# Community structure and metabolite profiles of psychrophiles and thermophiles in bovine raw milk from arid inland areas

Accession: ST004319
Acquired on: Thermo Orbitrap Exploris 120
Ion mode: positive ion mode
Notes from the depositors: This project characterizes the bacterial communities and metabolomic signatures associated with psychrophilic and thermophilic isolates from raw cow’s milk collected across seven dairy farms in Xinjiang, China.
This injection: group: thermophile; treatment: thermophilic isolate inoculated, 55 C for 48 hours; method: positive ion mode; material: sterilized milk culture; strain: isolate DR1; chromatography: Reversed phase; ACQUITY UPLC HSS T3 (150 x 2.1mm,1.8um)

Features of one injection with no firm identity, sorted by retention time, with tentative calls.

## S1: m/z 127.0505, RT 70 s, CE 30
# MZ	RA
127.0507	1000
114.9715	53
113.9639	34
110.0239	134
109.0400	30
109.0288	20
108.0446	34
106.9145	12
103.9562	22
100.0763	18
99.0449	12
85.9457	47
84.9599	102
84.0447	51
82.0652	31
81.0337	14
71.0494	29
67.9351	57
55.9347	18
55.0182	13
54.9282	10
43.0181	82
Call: Ion C5H7N2O2+, likely [M+H]+ of C5H6N2O2; structure open. The spectrum may be mixed.

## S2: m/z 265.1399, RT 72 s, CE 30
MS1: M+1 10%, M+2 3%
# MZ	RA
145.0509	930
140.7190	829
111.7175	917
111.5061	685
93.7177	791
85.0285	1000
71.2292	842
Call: Best ion formula, uncertain: C10H21N2O6+. Another ion of the same compound would help confirm this. Some main peaks are unassigned, so the spectrum may be mixed.

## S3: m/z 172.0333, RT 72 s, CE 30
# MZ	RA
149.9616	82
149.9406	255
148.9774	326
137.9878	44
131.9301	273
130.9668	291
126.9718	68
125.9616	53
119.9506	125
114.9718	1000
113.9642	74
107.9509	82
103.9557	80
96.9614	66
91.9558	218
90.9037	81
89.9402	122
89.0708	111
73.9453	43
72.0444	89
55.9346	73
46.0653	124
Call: Likely inorganic or metal-containing ion. (p = 0.80) The spectrum may be mixed.

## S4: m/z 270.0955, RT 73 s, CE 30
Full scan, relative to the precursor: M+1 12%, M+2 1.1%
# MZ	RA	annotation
270.0956	1000	C10H17NNaO6+ precursor
252.9293	17
243.0844	196	C9H16NaO6+
185.0418	133	C6H10NaO5+
156.1407	19
135.1173	17
111.0820	17
95.0857	25	C7H11+
81.0316	27	C3H6NaO+
51.9399	18
Call: Best ion formula, uncertain: C10H17NNaO6+. (p = 0.78).
Chance of each structure for C10H17NO6 [M+Na]+: Linamarin, CC(C)(C#N)OC1OC(CO)C(O)C(O)C1O, p=21%; not listed, p=79%

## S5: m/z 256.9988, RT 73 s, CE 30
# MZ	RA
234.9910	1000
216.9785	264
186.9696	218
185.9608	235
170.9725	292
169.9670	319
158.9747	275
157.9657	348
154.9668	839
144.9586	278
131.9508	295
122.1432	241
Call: Likely inorganic or metal-containing ion. (p = 0.80)

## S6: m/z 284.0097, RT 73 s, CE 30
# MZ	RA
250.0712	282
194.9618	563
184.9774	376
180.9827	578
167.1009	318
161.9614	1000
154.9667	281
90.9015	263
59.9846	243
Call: Likely inorganic or metal-containing ion. (p = 0.65)

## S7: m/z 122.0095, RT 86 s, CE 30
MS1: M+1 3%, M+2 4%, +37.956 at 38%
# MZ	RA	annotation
122.0095	248	C3H8NS2+ precursor
118.0353	56
105.0706	53
105.0353	34
100.0245	174
89.0252	35
88.0217	1000	C3H6NS+
82.0140	143
79.0179	90
Call: Tentatively Dimethyldithiocarbamic acid, CN(C)C(=S)S (C3H7NS2, [M+H]+). (p = 0.50).
Chance of each structure for C3H7NS2 [M+H]+: Dimethyldithiocarbamic acid, CN(C)C(=S)S, p=50%; not listed, p=50%

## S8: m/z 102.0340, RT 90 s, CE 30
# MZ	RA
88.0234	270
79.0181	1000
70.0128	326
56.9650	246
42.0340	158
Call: Unknown. The spectrum may be mixed.

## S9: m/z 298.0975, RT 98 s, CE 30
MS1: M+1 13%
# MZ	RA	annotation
218.2524	80
216.5484	66
136.0620	1000	C5H6N5+
128.9878	71
128.5659	69
57.2853	69
50.8676	61
Call: Tentatively 5'-methylthioadenosine, CSCC1OC(n2cnc3c(N)ncnc32)C(O)C1O or a related isomer (C11H15N5O3S, [M+H]+). (p = 0.52).
Chance of each structure for C11H15N5O3S [M+H]+: 5'-methylthioadenosine, CSCC1OC(n2cnc3c(N)ncnc32)C(O)C1O, p=11%; not listed, p=89%

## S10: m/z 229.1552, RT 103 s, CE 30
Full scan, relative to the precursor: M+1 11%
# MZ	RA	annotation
116.0710	1000	C5H10NO2+
86.0965	652	C5H12N+
61.0750	129
56.0587	120
52.9862	124
Call: Tentatively H-Ile-Pro-OH, CCC(C)C(N)C(=O)N1CCCC1C(=O)O or a related isomer (C11H20N2O3, [M+H]+). Class: Carboxylic acids and derivatives. (p = 0.54).
Chance of each structure for C11H20N2O3 [M+H]+: H-Ile-Pro-OH, CCC(C)C(N)C(=O)N1CCCC1C(=O)O, p=30%; Leucylproline, CC(C)CC(N)C(=O)N1CCCC1C(=O)O, p=12%; not listed, p=58%

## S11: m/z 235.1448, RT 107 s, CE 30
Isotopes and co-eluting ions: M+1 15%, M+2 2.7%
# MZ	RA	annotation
235.1450	40	C13H19N2O2+ precursor
218.1182	117	C13H16NO2+
148.0477	73
147.0445	1000	C9H7O2+ coumaroyl acylium
113.9639	45
89.1076	98	C4H13N2+ (piece *NCCCCN)
72.0810	93	C4H10N+ (piece *CCCCN)
Call: [M+H]+ of C13H18N2O2, probably Coumaroyl putrescin, NCCCCNC(=O)C=Cc1ccc(O)cc1. Class: Cinnamic acids and derivatives. (p = 0.88).
Chance of each structure for C13H18N2O2 [M+H]+: Coumaroyl putrescin, NCCCCNC(=O)C=Cc1ccc(O)cc1, p=88%; not listed, p=12%

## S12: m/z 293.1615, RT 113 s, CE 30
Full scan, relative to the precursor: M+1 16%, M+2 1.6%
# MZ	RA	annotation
293.1617	312	C14H21N4O3+ precursor
275.1515	200	C14H19N4O2+
259.1084	70
233.1292	41	C13H17N2O2+
216.1027	104	C13H14NO2+
204.1031	35
148.0482	72
147.1242	55	C5H15N4O+
147.0445	1000	C9H7O2+
130.0981	39
129.1135	131	C5H13N4+
113.0712	77	C5H9N2O+
112.0872	79	C5H10N3+
70.0654	106	C4H8N+
Call: Tentatively N=C(N)NCC(O)CCNC(=O)C=Cc1ccc(O)cc1 or a related isomer (C14H20N4O3, [M+H]+). Class: Cinnamic acids and derivatives. (p = 0.51).
Chance of each structure for C14H20N4O3 [M+H]+: N=C(N)NCC(O)CCNC(=O)C=Cc1ccc(O)cc1, p=34%; NC(N)=NCCC(O)CNC(=O)C=Cc1ccc(O)cc1, p=16%; not listed, p=50%

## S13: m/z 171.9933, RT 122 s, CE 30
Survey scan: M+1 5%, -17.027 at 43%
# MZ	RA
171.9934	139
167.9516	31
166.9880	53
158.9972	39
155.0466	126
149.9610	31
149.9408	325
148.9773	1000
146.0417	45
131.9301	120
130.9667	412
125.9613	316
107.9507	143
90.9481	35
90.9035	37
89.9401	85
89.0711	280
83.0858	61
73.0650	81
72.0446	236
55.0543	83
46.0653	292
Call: Likely inorganic or metal-containing ion. (p = 0.80)

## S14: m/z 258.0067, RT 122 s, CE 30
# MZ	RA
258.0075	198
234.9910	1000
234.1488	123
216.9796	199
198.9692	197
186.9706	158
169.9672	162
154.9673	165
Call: Likely inorganic or metal-containing ion. (p = 0.80)

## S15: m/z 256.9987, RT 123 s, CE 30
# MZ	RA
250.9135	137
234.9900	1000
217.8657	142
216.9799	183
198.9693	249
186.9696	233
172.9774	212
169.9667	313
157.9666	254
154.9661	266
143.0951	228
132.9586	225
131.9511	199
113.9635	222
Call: Likely inorganic or metal-containing ion. (p = 0.80)

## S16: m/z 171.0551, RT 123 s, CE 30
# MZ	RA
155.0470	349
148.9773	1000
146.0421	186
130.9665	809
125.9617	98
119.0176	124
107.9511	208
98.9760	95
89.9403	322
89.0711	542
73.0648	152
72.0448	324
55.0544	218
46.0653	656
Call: Fragments with one fitting formula: 89.0711 C3H9N2O+, 55.0544 C4H7+, 46.0653 C2H8N+. The spectrum may be mixed.

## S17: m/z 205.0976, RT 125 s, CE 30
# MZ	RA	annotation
188.0713	1000	C11H10NO2+
158.1643	119
149.0237	753
146.0606	548	C9H8NO+
Call: Tentatively Tryptophan, NC(Cc1c[nH]c2ccccc12)C(=O)O (C11H12N2O2, [M+H]+). Class: Indoles and derivatives. (p = 0.58) The spectrum may be mixed.
Chance of each structure for C11H12N2O2 [M+H]+: Tryptophan, NC(Cc1c[nH]c2ccccc12)C(=O)O, p=58%; 2-(1H-indol-3-ylmethylamino)acetic acid, O=C(O)CNCc1c[nH]c2ccccc12, p=9%; not listed, p=33%

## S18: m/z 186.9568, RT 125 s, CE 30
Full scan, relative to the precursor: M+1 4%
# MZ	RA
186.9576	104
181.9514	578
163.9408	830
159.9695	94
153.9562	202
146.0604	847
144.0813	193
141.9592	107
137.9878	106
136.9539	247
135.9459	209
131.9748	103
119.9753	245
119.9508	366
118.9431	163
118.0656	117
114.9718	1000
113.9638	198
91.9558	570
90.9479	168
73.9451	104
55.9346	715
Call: Likely inorganic or metal-containing ion. (p = 0.80)

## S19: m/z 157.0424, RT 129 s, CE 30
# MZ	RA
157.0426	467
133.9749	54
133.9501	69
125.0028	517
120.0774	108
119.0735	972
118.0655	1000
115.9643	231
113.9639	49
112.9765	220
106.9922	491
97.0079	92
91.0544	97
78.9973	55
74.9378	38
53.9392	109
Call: Fragments with one fitting formula: 91.0544 C7H7+. The spectrum may be mixed.

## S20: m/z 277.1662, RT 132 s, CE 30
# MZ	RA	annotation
253.8831	284
209.0807	202
147.0449	1000	C9H7O2+
114.1028	446	C5H12N3+
105.8724	215
102.8552	201
Call: Tentatively Coumaroyl agmatine, NC(N)=NCCCCNC(=O)C=Cc1ccc(O)cc1 (C14H20N4O2, [M+H]+). Class: Cinnamic acids and derivatives. This scan alone may not settle the call. (p = 0.55).
Chance of each structure for C14H20N4O2 [M+H]+: Coumaroyl agmatine, NC(N)=NCCCCNC(=O)C=Cc1ccc(O)cc1, p=55%; not listed, p=45%

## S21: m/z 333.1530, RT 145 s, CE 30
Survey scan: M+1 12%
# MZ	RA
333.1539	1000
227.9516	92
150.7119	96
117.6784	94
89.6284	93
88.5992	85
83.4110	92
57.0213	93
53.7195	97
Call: Best ion formula, uncertain: C13H26NaO8+. This scan alone may not settle the call.

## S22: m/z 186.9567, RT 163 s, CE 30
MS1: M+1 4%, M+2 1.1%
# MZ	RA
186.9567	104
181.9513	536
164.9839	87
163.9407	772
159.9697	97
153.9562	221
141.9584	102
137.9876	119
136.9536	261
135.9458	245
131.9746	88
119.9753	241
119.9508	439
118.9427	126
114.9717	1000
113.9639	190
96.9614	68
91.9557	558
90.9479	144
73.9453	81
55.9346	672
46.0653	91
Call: Likely inorganic or metal-containing ion. (p = 0.80)
